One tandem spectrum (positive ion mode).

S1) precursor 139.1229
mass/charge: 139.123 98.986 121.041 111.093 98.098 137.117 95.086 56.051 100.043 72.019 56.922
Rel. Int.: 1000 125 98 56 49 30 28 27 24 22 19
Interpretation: Best ion formula, uncertain: C8H15N2+. tR 674 s.

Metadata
Species named by the depositors: Law enforcement seizures, Powder
This injection: material: seized new psychoactive substance powder dissolved in methanol; extract: methanol
Data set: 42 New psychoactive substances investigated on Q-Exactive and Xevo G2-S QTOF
